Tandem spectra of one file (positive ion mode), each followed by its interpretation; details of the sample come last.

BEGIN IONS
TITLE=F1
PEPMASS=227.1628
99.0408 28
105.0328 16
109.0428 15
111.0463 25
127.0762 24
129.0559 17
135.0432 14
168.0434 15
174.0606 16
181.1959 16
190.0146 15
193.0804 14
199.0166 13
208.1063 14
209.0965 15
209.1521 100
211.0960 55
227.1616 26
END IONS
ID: Tentative composition C13H23O3+. Some main peaks are unassigned, so the spectrum may be mixed. Retention 2.8 min.

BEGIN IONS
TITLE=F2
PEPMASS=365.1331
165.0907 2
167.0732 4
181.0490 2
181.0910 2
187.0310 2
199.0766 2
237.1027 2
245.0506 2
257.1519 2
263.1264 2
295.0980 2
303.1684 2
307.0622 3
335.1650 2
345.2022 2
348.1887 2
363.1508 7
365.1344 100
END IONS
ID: Tentative composition C20H22NaO5+. Another ion of the same compound would help confirm this. Retention 2.8 min.

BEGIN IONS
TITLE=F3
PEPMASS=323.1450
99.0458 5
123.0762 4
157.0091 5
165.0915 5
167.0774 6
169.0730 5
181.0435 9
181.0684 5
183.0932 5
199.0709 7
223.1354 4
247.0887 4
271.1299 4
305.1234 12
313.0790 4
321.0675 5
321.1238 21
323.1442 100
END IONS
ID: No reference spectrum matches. No formula scored well. Small ions: 99.0458 C5H7O2+. Retention 2.9 min.

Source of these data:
Source given for the study: environmental samples
MS platform: maXis
Material: soil swab near human cadaver
Treatment: cadaver decomposition
Setting: temperate forest facility
Method: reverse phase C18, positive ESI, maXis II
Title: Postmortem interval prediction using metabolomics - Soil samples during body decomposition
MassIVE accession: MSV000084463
